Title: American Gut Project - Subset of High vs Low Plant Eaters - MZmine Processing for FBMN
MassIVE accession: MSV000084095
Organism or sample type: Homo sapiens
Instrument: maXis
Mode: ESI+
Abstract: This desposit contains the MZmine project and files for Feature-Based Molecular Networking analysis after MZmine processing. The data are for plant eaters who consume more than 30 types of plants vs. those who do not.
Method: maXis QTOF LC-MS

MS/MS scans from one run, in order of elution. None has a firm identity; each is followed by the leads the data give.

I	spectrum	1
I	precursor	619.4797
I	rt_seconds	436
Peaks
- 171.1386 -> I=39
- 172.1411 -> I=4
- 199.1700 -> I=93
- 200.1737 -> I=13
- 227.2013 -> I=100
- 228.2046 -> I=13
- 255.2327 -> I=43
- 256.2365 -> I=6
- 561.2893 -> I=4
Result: Ion formula probably C34H67O9+. This ion alone may not settle the call. Confidence 0.79.

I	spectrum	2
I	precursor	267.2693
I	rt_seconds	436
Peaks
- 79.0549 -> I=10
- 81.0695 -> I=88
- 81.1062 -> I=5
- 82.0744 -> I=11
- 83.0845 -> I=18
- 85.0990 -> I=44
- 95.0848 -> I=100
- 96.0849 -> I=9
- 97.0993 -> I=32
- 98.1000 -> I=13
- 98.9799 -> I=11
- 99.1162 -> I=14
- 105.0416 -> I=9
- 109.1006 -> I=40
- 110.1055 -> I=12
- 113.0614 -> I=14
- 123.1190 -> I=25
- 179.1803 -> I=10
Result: Tentatively the lipid FA 18:0 (C18H36O2, [M+H-H2O]+). This ion alone may not settle the call. Confidence 0.50.

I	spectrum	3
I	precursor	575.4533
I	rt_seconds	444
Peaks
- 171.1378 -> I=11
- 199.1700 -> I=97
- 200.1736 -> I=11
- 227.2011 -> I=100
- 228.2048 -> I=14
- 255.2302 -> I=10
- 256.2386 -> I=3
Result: Likely CCCCCCCCCCCC(=O)OCCOCCOCCOCCOCCOC(=O)CCCCCCCCC or a close isomer (C32H62O8, [M+H]+). Confidence 0.71.
Structure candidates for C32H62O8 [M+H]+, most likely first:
71% CCCCCCCCCCCC(=O)OCCOCCOCCOCCOCCOC(=O)CCCCCCCCC
29% other

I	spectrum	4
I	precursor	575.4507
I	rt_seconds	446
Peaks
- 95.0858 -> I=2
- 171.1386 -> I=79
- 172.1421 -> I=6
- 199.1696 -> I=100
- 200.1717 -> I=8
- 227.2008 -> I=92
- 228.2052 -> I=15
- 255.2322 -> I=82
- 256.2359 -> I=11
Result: Likely CCCCCCCCCCCC(=O)OCCOCCOCCOCCOCCOC(=O)CCCCCCCCC or a close isomer (C32H62O8, [M+H]+). Confidence 0.70.
Structure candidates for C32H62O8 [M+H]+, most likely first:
70% CCCCCCCCCCCC(=O)OCCOCCOCCOCCOCCOC(=O)CCCCCCCCC
30% other

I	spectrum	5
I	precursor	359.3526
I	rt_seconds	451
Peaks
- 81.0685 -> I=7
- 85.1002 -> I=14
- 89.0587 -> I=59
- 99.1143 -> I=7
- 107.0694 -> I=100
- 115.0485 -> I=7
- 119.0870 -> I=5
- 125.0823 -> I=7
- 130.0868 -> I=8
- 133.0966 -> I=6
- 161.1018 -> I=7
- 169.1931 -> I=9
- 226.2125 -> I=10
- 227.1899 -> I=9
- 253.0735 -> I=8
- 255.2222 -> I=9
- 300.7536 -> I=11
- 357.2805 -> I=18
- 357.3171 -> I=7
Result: Likely formula C22H46O3 ([M+H]+, ion C22H47O3+). A better scan would help confirm this. Confidence 0.88.
Structure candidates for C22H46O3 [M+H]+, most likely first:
39% 2-(2-octadecoxyethoxy)ethanol, CCCCCCCCCCCCCCCCCCOCCOCCO
4% 2-[2-(16-methylheptadecoxy)ethoxy]ethanol, CC(C)CCCCCCCCCCCCCCCOCCOCCO
57% other

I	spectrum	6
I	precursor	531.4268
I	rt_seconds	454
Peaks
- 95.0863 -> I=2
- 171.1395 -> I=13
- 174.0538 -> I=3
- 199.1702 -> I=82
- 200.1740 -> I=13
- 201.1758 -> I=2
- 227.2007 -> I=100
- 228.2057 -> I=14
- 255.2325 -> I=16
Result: Ion formula probably C30H59O7+. Confidence 0.59.
Structure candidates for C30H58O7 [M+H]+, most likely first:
48% CCCCCCCCCCCC(=O)OCCOCCOCCOCCOC(=O)CCCCCCCCC
52% other

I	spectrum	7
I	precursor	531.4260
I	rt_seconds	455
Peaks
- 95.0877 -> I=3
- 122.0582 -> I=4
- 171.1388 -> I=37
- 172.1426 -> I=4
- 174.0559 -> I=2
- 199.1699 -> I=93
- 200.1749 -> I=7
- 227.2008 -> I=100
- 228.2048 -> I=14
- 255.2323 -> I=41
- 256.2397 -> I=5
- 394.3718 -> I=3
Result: Ion formula probably C30H59O7+. Confidence 0.59.
Structure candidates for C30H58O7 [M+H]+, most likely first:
48% CCCCCCCCCCCC(=O)OCCOCCOCCOCCOC(=O)CCCCCCCCC
52% other

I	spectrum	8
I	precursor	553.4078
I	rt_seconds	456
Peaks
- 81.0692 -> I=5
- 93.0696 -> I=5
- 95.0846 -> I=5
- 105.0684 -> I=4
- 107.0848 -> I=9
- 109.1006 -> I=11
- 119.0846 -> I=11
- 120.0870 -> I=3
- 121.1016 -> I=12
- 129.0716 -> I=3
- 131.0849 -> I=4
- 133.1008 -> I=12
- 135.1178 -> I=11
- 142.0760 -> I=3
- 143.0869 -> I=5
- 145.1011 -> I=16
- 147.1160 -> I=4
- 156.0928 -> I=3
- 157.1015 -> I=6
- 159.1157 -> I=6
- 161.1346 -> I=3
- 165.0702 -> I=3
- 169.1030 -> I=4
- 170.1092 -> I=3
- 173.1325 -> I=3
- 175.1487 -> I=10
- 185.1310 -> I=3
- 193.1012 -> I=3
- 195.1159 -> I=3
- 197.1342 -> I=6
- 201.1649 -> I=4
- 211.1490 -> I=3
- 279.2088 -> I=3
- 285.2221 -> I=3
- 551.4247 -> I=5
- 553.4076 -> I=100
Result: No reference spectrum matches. Ranked ion formulas (unconfirmed): C30H58NaO7+ (score 0.16, explains 87%). Fragments with one fitting formula: 145.1011 C11H13+, 135.1178 C10H15+, 133.1008 C10H13+, 121.1016 C9H13+, 109.1006 C8H13+.

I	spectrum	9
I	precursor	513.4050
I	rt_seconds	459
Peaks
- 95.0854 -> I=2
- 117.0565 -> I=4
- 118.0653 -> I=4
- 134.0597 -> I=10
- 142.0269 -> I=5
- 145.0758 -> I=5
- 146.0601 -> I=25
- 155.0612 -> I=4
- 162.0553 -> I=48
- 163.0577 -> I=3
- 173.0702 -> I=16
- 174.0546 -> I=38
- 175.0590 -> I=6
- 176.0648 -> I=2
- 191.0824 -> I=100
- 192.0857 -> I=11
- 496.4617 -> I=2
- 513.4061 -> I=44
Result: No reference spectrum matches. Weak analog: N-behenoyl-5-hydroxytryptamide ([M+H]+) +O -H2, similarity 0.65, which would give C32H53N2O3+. No confident formula.

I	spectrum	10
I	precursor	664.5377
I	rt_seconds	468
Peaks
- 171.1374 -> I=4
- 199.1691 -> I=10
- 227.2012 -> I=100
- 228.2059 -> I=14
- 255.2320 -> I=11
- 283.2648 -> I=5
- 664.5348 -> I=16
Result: Tentatively CCCCCCCCCCCCCCCC(=O)OCCOCCOCCOCCOCCOCCOC(=O)CCCCCCC or a related isomer (C36H70O9, [M+NH4]+). Confidence 0.52.
Structure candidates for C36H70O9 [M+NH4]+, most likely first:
26% CCCCCCCCCCCCCCCC(=O)OCCOCCOCCOCCOCCOCCOC(=O)CCCCCCC
26% CCCCCCCCCCCC(=O)OCCOCCOCCOCCOCCOCCOC(=O)CCCCCCCCCCC
4% CCCCCCCCCCCCCC(=O)OCCOCCOCCOCCOCCOCCOC(=O)CCCCCCCCC (in silico)
44% other

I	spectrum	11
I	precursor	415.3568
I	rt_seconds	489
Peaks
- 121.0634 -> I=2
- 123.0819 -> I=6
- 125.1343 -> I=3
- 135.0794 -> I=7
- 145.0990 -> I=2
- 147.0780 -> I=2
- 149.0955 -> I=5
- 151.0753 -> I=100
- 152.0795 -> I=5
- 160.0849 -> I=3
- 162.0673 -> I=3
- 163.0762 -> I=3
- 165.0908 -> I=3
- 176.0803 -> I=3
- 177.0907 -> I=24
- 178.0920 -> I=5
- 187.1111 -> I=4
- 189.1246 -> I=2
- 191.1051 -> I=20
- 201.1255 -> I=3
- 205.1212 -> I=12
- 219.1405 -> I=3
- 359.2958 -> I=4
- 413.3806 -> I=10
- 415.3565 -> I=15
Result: Ion formula probably C28H47O2+. Confidence 0.87.
Structure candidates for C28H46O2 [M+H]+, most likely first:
25% CC(C)=CCCC(C)CCCC(C)CCCC1(C)CCc2cc(O)c(C)c(C)c2O1
13% CC(C)=CCCC(C)CCCC(C)CCCC1(C)CCc2c(C)c(O)cc(C)c2O1
62% other

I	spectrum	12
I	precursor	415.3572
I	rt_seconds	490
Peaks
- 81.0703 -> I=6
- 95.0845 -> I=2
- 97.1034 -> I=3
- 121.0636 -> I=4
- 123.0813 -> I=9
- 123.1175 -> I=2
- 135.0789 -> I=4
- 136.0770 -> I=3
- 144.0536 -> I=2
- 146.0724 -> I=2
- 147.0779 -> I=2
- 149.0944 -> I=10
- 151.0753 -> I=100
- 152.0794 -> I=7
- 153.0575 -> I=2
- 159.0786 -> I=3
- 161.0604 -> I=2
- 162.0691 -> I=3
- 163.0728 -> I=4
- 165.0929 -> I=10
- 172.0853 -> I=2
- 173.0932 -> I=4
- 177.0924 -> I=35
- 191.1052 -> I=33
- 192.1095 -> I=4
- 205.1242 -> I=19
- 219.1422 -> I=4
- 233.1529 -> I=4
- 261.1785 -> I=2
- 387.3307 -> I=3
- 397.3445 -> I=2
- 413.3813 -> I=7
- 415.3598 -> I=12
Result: Ion formula C28H47O2+; adduct and structure open. A better scan would help confirm this.

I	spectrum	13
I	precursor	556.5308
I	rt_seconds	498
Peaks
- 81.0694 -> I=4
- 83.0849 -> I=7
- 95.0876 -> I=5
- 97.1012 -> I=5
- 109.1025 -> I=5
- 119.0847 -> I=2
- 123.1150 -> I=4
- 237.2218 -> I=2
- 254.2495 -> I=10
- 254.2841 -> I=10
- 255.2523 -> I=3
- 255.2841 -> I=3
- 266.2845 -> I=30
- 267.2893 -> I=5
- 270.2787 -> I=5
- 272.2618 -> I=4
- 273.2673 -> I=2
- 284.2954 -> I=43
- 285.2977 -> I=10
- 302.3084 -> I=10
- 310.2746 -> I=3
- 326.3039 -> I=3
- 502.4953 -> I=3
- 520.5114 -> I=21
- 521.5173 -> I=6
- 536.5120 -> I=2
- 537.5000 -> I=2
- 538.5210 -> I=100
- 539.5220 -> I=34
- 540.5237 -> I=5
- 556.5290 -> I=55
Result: Probably Cer 34:0;O3, C34H69NO4, as [M+H]+. Confidence 0.86.

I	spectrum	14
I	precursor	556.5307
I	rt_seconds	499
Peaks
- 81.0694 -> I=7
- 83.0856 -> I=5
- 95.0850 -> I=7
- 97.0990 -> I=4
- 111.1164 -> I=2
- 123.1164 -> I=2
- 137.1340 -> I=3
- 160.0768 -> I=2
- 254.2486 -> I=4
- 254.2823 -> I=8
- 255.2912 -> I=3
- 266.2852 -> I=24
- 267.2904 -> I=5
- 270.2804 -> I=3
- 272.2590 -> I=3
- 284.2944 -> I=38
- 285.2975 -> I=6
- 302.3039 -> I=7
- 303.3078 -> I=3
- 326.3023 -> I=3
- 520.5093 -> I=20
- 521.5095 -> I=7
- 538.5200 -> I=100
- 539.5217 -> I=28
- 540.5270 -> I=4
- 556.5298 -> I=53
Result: Probably Cer 34:0;O3, C34H69NO4, as [M+H]+. Confidence 0.86.

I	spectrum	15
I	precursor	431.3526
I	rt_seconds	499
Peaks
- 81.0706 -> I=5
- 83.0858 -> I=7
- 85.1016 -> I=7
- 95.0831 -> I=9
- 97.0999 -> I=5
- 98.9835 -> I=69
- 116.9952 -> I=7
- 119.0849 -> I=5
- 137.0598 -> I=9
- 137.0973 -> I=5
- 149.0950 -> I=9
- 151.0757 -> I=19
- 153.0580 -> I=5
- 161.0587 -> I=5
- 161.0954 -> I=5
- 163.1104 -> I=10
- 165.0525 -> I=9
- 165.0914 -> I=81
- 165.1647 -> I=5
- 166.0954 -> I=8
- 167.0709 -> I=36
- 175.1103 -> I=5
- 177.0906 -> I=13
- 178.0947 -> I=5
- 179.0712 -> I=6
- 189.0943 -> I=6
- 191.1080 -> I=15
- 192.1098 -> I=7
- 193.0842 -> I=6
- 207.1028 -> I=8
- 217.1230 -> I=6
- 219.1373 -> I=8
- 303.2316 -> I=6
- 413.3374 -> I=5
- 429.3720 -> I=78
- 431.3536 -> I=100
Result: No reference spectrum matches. No confident formula. Fragments with one fitting formula: 165.1647 C12H21+, 119.0849 C9H11+, 85.1016 C6H13+, 83.0858 C6H11+, 81.0706 C6H9+.

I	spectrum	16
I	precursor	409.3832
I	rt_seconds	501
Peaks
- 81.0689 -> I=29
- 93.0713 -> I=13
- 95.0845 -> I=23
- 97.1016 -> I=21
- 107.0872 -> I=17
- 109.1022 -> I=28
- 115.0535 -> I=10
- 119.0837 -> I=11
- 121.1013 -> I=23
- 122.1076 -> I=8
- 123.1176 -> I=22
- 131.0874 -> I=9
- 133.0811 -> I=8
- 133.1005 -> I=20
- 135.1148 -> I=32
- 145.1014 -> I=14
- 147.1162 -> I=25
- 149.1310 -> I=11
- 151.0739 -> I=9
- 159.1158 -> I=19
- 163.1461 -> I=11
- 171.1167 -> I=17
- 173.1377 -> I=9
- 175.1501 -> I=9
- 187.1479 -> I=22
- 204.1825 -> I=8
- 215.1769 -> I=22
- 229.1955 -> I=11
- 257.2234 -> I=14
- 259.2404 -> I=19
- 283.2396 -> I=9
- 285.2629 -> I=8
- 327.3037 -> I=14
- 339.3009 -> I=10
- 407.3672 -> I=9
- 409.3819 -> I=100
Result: Ion formula probably C30H49+.
